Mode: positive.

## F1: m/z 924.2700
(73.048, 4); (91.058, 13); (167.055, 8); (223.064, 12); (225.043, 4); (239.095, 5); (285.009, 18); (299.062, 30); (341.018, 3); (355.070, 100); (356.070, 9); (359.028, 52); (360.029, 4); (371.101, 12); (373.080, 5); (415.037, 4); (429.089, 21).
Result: Likely siloxane background ion. Confidence 0.95. Observed at 3444 s.

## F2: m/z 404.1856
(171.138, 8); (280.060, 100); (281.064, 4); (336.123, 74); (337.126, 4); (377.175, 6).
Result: Formula candidates: C25H26NO4+ 0.80; C17H30N3O6S+ 0.18. If C25H26NO4+: fragments: 377.175 C24H25O4+, 336.123 C20H18NO4+, 280.060 C16H10NO4+. Neutral losses: C5H8 to 336.123. Observed at 3446 s.

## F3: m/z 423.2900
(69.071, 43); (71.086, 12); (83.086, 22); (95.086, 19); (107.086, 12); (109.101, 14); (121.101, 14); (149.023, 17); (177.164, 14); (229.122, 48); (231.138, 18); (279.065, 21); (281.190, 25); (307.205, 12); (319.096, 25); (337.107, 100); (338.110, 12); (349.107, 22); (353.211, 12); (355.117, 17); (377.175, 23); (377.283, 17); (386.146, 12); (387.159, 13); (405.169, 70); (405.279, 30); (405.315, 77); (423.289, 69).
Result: Ion formula probably C28H39O3+. Observed at 3452 s.

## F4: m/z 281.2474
(57.071, 31) (C4H9+); (69.071, 59) (C5H9+); (71.086, 17) (C5H11+); (81.070, 37) (C6H9+); (83.086, 76) (C6H11+); (95.086, 42) (C7H11+); (97.102, 89) (C7H13+); (109.101, 33) (C8H13+); (111.117, 55) (C8H15+); (121.101, 20) (C9H13+); (123.117, 25) (C9H15+); (125.133, 19) (C9H17+); (133.101, 27) (C10H13+); (135.117, 21) (C10H15+); (147.117, 30) (C11H15+); (149.023, 68); (149.132, 25) (C11H17+); (150.027, 68); (151.112, 21) (C10H15O+); (161.132, 28); (163.148, 20) (C12H19+); (165.127, 21) (C11H17O+); (175.148, 24); (179.143, 20) (C12H19O+); (189.164, 18); (221.226, 22) (C16H29+ (loss of C2H4O2)); (245.226, 100) (C18H29+ (loss of 2 H2O)); (263.237, 69) (C18H31O+ (loss of H2O)).
Result: C18H33O2+; most likely C18H32O2 as [M+H]+. No structure assigned. Class: Fatty Acyls. Confidence 0.81. Observed at 3463 s.

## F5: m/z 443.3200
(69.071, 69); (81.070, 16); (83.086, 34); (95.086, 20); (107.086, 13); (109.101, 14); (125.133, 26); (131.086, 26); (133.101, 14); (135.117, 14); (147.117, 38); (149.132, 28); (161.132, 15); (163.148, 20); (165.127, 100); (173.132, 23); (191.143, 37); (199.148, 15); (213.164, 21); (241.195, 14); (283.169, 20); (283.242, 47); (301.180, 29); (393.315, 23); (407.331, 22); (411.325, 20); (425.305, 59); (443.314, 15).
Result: By mass alone: 173.132 C13H17+, 163.148 C12H19+, 161.132 C12H17+, 149.132 C11H17+, 147.117 C11H15+, 135.117 C10H15+, 133.101 C10H13+, 131.086 C10H11+, 125.133 C9H17+, 109.101 C8H13+, 107.086 C8H11+, 95.086 C7H11+, 83.086 C6H11+, 81.070 C6H9+, 69.071 C5H9+. Observed at 3463 s.

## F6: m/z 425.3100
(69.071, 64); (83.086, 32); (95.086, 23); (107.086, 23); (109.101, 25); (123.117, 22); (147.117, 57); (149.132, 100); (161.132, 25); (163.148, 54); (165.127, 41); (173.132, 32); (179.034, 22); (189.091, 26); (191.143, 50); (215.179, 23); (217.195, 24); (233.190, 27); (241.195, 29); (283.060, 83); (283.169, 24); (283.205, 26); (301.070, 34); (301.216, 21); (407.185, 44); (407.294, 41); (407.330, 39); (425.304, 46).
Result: By mass alone: 173.132 C13H17+, 163.148 C12H19+, 161.132 C12H17+, 149.132 C11H17+, 147.117 C11H15+, 123.117 C9H15+, 109.101 C8H13+, 107.086 C8H11+, 95.086 C7H11+, 83.086 C6H11+, 69.071 C5H9+. Observed at 3464 s.

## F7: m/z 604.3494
(59.050, 8) (C3H7O+); (72.081, 38) (C4H10N+); (89.060, 7); (117.102, 11) (C5H13N2O+); (120.081, 12) (C8H10N+); (133.086, 5); (146.060, 7) (C9H8NO+); (171.149, 7) (C9H19N2O+); (174.055, 10) (C10H8NO2+); (199.144, 16) (C10H19N2O2+); (214.122, 11) (C14H16NO+); (219.149, 44) (C13H19N2O+); (242.117, 12) (C15H16NO2+); (247.144, 100) (C14H19N2O2+); (259.144, 8); (290.150, 29) (C15H20N3O3+); (301.190, 7); (305.247, 10); (316.165, 22) (C17H22N3O3+); (321.123, 4) (C19H17N2O3+); (338.149, 10) (C19H20N3O3+); (344.160, 15) (C18H22N3O4+); (346.212, 17) (C19H28N3O3+); (358.213, 10) (C20H28N3O3+); (415.234, 8) (C22H31N4O4+); (437.218, 19) (C24H29N4O4+); (441.321, 10); (505.281, 4) (C29H37N4O4+ (loss of C5H9NO)).
Result: [M+H]+ of C34H45N5O5; a weak lead is Nidulanin A, C=CC(C)(C)Nc1ccccc1C(=O)CC1NC(=O)C(C(C)C)NC(=O)C(C(C)C)NC(=O)C(Cc2ccccc2)NC1=O or something close to it. Class: Carboxylic acids and derivatives. Confidence 0.51. Observed at 3469 s.
Possible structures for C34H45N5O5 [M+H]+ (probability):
Nidulanin A, C=CC(C)(C)Nc1ccccc1C(=O)CC1NC(=O)C(C(C)C)NC(=O)C(C(C)C)NC(=O)C(Cc2ccccc2)NC1=O 0.39
C=CC(C)(C)Nc1ccccc1C(=O)CC1NC(=O)C(Cc2ccccc2)NC(=O)C(C(C)C)NC(=O)C(C(C)C)NC1=O 0.16
something else 0.45

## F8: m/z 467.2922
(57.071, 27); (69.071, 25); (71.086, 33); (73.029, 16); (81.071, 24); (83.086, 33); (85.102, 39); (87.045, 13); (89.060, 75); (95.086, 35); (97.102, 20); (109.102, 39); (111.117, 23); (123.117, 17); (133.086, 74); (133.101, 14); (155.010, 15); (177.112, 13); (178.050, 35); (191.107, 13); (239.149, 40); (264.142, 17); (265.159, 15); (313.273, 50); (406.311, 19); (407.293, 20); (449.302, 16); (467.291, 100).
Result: By mass alone: 133.101 C10H13+, 123.117 C9H15+, 111.117 C8H15+, 109.102 C8H13+, 97.102 C7H13+, 95.086 C7H11+, 89.060 C4H9O2+, 87.045 C4H7O2+, 85.102 C6H13+, 83.086 C6H11+, 81.071 C6H9+, 73.029 C3H5O2+, 71.086 C5H11+, 69.071 C5H9+, 57.071 C4H9+. Observed at 3470 s.

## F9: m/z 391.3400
(57.071, 12) (C4H9+); (69.071, 18) (C5H9+); (71.086, 23) (C5H11+); (83.086, 7) (C6H11+); (85.102, 10) (C6H13+); (89.060, 51); (95.086, 3); (107.071, 3); (133.086, 25); (149.023, 100); (151.096, 4) (C6H15O4+); (167.034, 15); (171.080, 3); (177.112, 4); (195.123, 12) (C8H19O5+); (247.148, 5); (249.164, 5); (251.046, 11); (265.158, 5); (267.174, 11); (373.289, 8).
Result: Ion formula probably C22H47O5+. Confidence 0.72. Observed at 3473 s.

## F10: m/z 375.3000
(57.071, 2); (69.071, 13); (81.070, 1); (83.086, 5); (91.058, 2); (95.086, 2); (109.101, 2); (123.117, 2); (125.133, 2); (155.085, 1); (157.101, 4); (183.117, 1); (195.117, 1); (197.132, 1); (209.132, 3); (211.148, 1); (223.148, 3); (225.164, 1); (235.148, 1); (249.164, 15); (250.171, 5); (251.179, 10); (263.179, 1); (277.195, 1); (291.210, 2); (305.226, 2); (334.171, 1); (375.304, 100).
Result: Formula candidates: C23H39N2O2+ 0.19. By mass alone: 157.101 C12H13+, 155.085 C12H11+, 125.133 C9H17+, 123.117 C9H15+, 109.101 C8H13+, 95.086 C7H11+, 83.086 C6H11+, 81.070 C6H9+, 69.071 C5H9+, 57.071 C4H9+. Observed at 3474 s.

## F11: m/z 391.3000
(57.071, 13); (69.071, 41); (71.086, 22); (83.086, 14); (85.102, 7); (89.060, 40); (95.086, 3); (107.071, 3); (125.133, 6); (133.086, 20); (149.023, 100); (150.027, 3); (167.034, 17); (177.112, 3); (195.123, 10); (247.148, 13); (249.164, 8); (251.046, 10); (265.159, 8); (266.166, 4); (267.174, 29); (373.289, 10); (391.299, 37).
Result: By mass alone: 125.133 C9H17+, 89.060 C4H9O2+, 85.102 C6H13+, 83.086 C6H11+, 71.086 C5H11+, 69.071 C5H9+, 57.071 C4H9+. Observed at 3481 s.

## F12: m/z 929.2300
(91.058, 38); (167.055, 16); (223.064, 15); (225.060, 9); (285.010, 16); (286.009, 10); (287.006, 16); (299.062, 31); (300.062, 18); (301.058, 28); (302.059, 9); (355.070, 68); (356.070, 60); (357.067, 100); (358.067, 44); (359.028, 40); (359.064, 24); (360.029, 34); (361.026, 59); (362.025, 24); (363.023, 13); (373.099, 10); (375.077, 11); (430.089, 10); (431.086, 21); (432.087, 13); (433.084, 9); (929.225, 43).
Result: Likely siloxane background ion. Confidence 0.95. Observed at 3495 s.

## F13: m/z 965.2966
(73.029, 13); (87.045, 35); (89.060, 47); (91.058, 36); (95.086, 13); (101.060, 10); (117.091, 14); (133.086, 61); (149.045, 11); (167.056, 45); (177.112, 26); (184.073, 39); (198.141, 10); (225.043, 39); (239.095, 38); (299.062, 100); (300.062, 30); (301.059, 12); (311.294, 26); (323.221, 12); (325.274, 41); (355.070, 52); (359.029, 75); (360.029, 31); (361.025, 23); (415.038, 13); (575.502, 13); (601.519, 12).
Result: By mass alone: 117.091 C6H13O2+, 101.060 C5H9O2+, 95.086 C7H11+, 89.060 C4H9O2+, 87.045 C4H7O2+, 73.029 C3H5O2+. Observed at 3499 s.

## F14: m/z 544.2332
(69.071, 5) (C5H9+); (89.060, 3); (120.045, 4); (138.055, 5) (C7H8NO2+); (178.086, 8) (C10H12NO2+); (203.107, 14) (C13H15O2+); (283.060, 27) (C16H11O5+); (298.071, 42) (C16H12NO5+); (339.122, 20) (C20H19O5+); (402.097, 32) (C23H16NO6+); (458.159, 100) (C27H24NO6+ (loss of C5H10O)); (459.163, 6).
Result: Ion formula probably C32H34NO7+. Confidence 0.58. Observed at 3499 s.

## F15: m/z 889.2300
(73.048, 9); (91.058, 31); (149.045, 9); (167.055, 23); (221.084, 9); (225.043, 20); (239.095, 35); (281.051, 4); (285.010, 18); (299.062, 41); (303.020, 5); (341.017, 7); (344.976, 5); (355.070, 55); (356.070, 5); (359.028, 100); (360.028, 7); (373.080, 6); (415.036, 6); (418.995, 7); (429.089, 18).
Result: Likely siloxane background ion. Confidence 0.95. Observed at 3500 s.

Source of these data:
Organism: Aspergillus nidulans
MS platform: Q Exactive
Preparation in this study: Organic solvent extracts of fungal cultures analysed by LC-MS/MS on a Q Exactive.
Sample metadata: strain: FGSC A4; extract: organic solvent extract; genotype: wild type
Study: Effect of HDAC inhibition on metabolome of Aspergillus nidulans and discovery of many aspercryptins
Tags: HDAC inhibition, natural products, Secondary Metabolites, aspercryptin, fellutamide
Repository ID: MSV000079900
